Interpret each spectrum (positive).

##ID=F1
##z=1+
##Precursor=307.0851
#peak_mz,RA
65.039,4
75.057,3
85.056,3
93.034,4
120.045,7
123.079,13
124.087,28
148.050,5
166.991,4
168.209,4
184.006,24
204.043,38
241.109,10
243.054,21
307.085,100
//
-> [M+H]+ of C13H14N4O3S, probably Cc1cc(C)nc(NS(=O)(=O)c2ccc(NC=O)cc2)n1. Likely class: Benzene and substituted derivatives. Estimated probability 0.70. Retention time: 144 s.
Chance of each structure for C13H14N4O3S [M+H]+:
- Cc1cc(C)nc(NS(=O)(=O)c2ccc(NC=O)cc2)n1 70%
- none of these 30%
Assigned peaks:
- 307.085 C13H15N4O3S+ precursor
- 243.054 C8H11N4O3S+
- 204.043 C6H10N3O3S+
- 184.006 C7H6NO3S+ from *S(=O)(=O)c1ccc(NC=O)cc1
- 148.050 C7H6N3O+
- 124.087 C6H10N3+ from *Nc1nc(C)cc(C)n1
- 123.079 C6H9N3+•
- 120.045 C7H6NO+ from *c1ccc(NC=O)cc1
- 93.034 C6H5O+
- 65.039 C5H5+

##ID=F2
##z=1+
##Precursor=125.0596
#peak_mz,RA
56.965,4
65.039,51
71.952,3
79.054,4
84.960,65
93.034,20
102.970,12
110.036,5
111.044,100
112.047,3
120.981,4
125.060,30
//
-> [M+H]+ of C7H8O2; probably Guaiacol, COc1ccccc1O or a near isomer. Likely class: Phenols. Estimated probability 0.73. Retention time: 146 s.
Chance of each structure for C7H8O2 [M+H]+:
- Guaiacol, COc1ccccc1O 42%
- methyl cyclopenta-1,4-diene-1-carboxylate, COC(=O)C1=CCC=C1 6%
- none of these 52%
Assigned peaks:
- 125.060 C7H9O2+ precursor
- 111.044 C6H7O2+
- 93.034 C6H5O+
- 79.054 C6H7+
- 65.039 C5H5+

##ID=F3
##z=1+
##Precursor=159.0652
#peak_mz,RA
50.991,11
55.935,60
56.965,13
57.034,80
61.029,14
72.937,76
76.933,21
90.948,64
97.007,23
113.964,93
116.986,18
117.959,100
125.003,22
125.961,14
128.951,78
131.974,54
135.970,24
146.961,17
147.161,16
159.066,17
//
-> Ion formula C7H11O4+; adduct and structure open. This scan alone may not settle the call. Much of the strong signal is not assigned to this ion. Retention time: 119 s.

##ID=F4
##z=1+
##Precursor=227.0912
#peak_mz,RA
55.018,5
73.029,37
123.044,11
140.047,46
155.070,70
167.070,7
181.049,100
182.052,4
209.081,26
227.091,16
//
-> [M+H]+ of C11H14O5, probably COc1cc(C(=O)CCO)cc(OC)c1O. Likely class: Organooxygen compounds. Estimated probability 0.73. Retention time: 143 s.
Chance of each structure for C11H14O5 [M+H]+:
- COc1cc(C(=O)CCO)cc(OC)c1O 73%
- none of these 27%
Assigned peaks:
- 227.091 C11H15O5+ precursor
- 209.081 C11H13O4+
- 181.049 C9H9O4+
- 167.070 C9H11O3+
- 155.070 C8H11O3+ from *c1cc(OC)c(O)c(OC)c1
- 140.047 C7H8O3+•
- 123.044 C7H7O2+
- 73.029 C3H5O2+
- 55.018 C3H3O+

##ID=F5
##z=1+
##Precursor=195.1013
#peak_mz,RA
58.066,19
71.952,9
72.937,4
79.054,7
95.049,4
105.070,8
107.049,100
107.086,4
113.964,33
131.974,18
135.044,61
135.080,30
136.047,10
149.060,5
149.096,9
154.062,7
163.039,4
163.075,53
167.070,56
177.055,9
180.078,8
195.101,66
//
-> C11H15O3+; most likely C11H14O3 as [M+H]+. No structure assigned. Estimated probability 0.70. Retention time: 141 s.
Chance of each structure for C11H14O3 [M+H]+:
- 2,6-Dimethoxy-4-(1-propenyl)phenol, CC=Cc1cc(OC)c(O)c(OC)c1 46%
- COc1cc2c(c(OC)c1O)CCC2 7%
- 2,4-dimethoxy-6-[(E)-prop-1-enyl]phenol, CC=Cc1cc(OC)cc(OC)c1O 3%
- none of these 44%
Assigned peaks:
- 195.101 C11H15O3+ precursor
- 167.070 C9H11O3+
- 163.075 C10H11O2+
- 149.096 C10H13O+
- 149.060 C9H9O2+
- 135.080 C9H11O+
- 135.044 C8H7O2+
- 107.049 C7H7O+
- 105.070 C8H9+
- 79.054 C6H7+

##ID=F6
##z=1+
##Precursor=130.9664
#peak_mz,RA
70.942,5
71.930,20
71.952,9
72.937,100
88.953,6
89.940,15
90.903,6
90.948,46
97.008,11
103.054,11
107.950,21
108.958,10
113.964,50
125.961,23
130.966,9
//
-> Likely inorganic or metal-containing ion. Estimated probability 0.80. Retention time: 113 s.

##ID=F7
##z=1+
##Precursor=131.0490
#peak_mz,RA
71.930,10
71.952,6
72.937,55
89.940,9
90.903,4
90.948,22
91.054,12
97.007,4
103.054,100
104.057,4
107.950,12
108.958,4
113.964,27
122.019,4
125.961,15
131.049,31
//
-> Ion formula C9H7O+; adduct and structure open. Retention time: 150 s.

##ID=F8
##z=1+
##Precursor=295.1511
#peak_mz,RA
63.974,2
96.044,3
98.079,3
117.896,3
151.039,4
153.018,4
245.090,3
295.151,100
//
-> Tentative composition C14H24NaO5+. This ion alone may not settle the call. Retention time: 147 s.

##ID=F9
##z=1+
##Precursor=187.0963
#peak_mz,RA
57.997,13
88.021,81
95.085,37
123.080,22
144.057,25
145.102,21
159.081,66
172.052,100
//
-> Tentative composition C9H15O4+. This scan alone may not settle the call. Retention time: 145 s.

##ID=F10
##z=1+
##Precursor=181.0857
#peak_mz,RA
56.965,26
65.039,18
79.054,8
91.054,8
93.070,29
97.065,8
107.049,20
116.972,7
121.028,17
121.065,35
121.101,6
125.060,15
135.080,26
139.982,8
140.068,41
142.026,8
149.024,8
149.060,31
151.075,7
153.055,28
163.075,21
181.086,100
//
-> Ion formula C10H13O3+; adduct and structure open. Estimated probability 0.99. Retention time: 148 s.
Assigned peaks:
- 181.086 C10H13O3+ precursor
- 163.075 C10H11O2+
- 153.055 C8H9O3+
- 151.075 C9H11O2+
- 149.060 C9H9O2+
- 135.080 C9H11O+
- 125.060 C7H9O2+
- 121.065 C8H9O+
- 121.028 C7H5O2+
- 107.049 C7H7O+
- 97.065 C6H9O+
- 93.070 C7H9+
- 91.054 C7H7+
- 79.054 C6H7+
- 65.039 C5H5+

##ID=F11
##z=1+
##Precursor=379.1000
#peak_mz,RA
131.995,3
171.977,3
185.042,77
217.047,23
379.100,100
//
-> C16H20NaO9+; most likely C16H20O9 as [M+Na]+. No structure assigned. Estimated probability 0.88. Retention time: 136 s.
Chance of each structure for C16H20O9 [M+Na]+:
- COc1cc(C=CC(=O)O)ccc1OC1OC(CO)C(O)C(O)C1O 30%
- Gentiopicroside, C=CC1C2=CCOC(=O)C2=COC1OC1OC(CO)C(O)C(O)C1O 12%
- COc1ccc(C=CC(=O)O)cc1OC1OC(CO)C(O)C(O)C1O 10%
- COc1ccc(C=CC(=O)O)c(OC2OC(CO)C(O)C(O)C2O)c1 4%
- none of these 44%
Assigned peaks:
- 379.100 C16H20NaO9+ precursor
- 217.047 C10H10NaO4+
- 185.042 C6H10NaO5+

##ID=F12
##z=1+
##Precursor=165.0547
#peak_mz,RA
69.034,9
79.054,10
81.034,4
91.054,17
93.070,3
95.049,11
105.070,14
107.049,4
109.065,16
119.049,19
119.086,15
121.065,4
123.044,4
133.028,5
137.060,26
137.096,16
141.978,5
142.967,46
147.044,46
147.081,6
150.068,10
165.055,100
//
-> Ion formula C9H9O3+; adduct and structure open. Estimated probability 1.00. Retention time: 122 s.
Assigned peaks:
- 165.055 C9H9O3+ precursor
- 147.044 C9H7O2+
- 137.060 C8H9O2+
- 133.028 C8H5O2+
- 123.044 C7H7O2+
- 121.065 C8H9O+
- 119.049 C8H7O+
- 109.065 C7H9O+
- 107.049 C7H7O+
- 95.049 C6H7O+
- 93.070 C7H9+
- 91.054 C7H7+
- 81.034 C5H5O+
- 79.054 C6H7+
- 69.034 C4H5O+

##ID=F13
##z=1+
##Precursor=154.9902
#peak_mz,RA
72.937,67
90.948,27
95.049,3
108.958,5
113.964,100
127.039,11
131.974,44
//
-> Likely inorganic or metal-containing ion. Estimated probability 0.80. Retention time: 114 s.

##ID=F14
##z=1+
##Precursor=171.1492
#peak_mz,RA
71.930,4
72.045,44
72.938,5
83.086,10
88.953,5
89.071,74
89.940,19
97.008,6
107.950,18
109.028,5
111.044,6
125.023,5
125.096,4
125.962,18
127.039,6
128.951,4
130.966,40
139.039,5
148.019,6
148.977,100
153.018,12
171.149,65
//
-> Tentative composition C9H19N2O+. Much of the strong signal is not assigned to this ion. Retention time: 127 s.

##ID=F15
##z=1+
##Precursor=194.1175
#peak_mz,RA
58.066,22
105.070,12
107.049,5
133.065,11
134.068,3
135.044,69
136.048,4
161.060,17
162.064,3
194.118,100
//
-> [M]+ of C11H16NO2; a weak lead is (4-carboxyphenyl)methyl-trimethylazanium, C[N+](C)(C)Cc1ccc(C(=O)O)cc1 or something close to it. Estimated probability 0.51. Retention time: 130 s.
Chance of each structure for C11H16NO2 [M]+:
- (4-carboxyphenyl)methyl-trimethylazanium, C[N+](C)(C)Cc1ccc(C(=O)O)cc1 48%
- (3-carboxyphenyl)methyl-trimethylazanium, C[N+](C)(C)Cc1cccc(C(=O)O)c1 6%
- none of these 46%
Assigned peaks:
- 194.118 C11H16NO2+ precursor
- 135.044 C8H7O2+
- 133.065 C9H9O+
- 107.049 C7H7O+
- 105.070 C8H9+
- 58.066 C3H8N+

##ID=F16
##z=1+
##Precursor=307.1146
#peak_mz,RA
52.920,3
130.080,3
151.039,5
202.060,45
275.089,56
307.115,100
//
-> Tentative composition C14H20NaO6+. Estimated probability 0.79. Retention time: 152 s.
Assigned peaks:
- 307.115 C14H20NaO6+ precursor
- 275.089 C13H16NaO5+
- 202.060 C10H11NaO3+•
- 151.039 C8H7O3+

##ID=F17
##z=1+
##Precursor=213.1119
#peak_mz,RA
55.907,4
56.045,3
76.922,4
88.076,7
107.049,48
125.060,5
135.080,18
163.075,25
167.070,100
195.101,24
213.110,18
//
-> [M+H]+ of C11H16O4; best candidate, uncertain: 4-(3-hydroxypropyl)-2,6-dimethoxyphenol, COc1cc(CCCO)cc(OC)c1O. Likely class: Phenols. Estimated probability 0.68. Retention time: 129 s.
Chance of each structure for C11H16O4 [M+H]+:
- 4-(3-hydroxypropyl)-2,6-dimethoxyphenol, COc1cc(CCCO)cc(OC)c1O 68%
- none of these 32%
Assigned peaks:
- 213.110 C11H17O4+ precursor
- 195.101 C11H15O3+
- 167.070 C9H11O3+
- 163.075 C10H11O2+
- 135.080 C9H11O+
- 125.060 C7H9O2+
- 107.049 C7H7O+

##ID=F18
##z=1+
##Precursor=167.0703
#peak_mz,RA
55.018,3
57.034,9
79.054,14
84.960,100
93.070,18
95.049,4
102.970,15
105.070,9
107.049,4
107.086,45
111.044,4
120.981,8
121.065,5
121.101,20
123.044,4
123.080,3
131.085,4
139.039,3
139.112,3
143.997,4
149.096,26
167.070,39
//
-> C9H11O3+; most likely C9H10O3 as [M+H]+. No structure assigned. Much of the strong signal is not assigned to this ion. Retention time: 153 s.

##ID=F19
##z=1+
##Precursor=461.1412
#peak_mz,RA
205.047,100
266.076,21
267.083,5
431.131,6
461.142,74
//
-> C21H26NaO10+; most likely C21H26O10 as [M+Na]+. No structure assigned. Estimated probability 0.88. Retention time: 149 s.
Chance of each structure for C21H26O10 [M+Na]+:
- COc1cc(C(=O)C(CO)Oc2c(OC)cc(C(O)C(O)CO)cc2OC)ccc1O (in silico) 23%
- none of these 77%
Assigned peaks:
- 461.142 C21H26NaO10+ precursor
- 431.131 C20H24NaO9+
- 267.083 C11H16NaO6+
- 266.076 C11H15NaO6+•
- 205.047 C9H10NaO4+

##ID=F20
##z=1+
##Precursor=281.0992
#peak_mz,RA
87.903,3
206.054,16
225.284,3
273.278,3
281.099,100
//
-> [M+H]+ of C10H12N6O4; best candidate, uncertain: 3-hydroxy-2-(7H-purin-6-ylcarbamoylamino)butanoic acid, CC(O)C(NC(=O)Nc1ncnc2nc[nH]c12)C(=O)O. This scan alone may not settle the call. Estimated probability 0.60. Retention time: 120 s.
Chance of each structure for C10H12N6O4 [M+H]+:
- 3-hydroxy-2-(7H-purin-6-ylcarbamoylamino)butanoic acid, CC(O)C(NC(=O)Nc1ncnc2nc[nH]c12)C(=O)O 60%
- none of these 40%
Assigned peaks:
- 281.099 C10H13N6O4+ precursor
- 206.054 C7H6N6O2+•

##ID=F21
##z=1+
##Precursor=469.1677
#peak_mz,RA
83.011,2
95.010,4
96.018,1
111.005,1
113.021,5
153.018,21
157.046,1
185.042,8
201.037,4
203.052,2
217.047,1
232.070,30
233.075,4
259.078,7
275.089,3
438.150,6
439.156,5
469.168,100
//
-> [M+Na]+ of C20H30O11; a weak lead is COc1cc(C=CCO)cc(OC)c1OC(CO)COC1OC(CO)C(O)C(O)C1O or something close to it. Likely class: Organooxygen compounds. Estimated probability 0.54. Retention time: 150 s.
Chance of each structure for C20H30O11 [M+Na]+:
- COc1cc(C=CCO)cc(OC)c1OC(CO)COC1OC(CO)C(O)C(O)C1O 54%
- none of these 46%
Assigned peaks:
- 469.168 C20H30NaO11+ precursor
- 438.150 C19H27NaO10+•
- 275.089 C13H16NaO5+
- 259.078 C9H16NaO7+
- 232.070 C11H13NaO4+•
- 203.052 C6H12NaO6+
- 201.037 C6H10NaO6+
- 185.042 C6H10NaO5+
- 153.018 C7H5O4+
- 113.021 C3H6NaO3+
- 95.010 C3H4NaO2+
- 83.011 C2H4NaO2+

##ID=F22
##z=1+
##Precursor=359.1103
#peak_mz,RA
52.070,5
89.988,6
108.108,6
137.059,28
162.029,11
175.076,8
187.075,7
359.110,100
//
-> Tentative composition C17H20NaO7+. This scan alone may not settle the call. Estimated probability 0.80. Retention time: 145 s.
Assigned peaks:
- 359.110 C17H20NaO7+ precursor
- 187.075 C12H11O2+
- 175.076 C11H11O2+
- 162.029 C7H7NaO3+•
- 137.059 C8H9O2+

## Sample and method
Source given for the study: C57BL/6N
Acquired on: Q Exactive
Run details: material: rodent bedding; latitude and longitude as deposited: 42.06 N, 87.67 W; time: surgery; method: C18 reverse phase, positive mode, Q Exactive; extract: methanol-water (1:1)
Dataset: ONR Primary - Stool
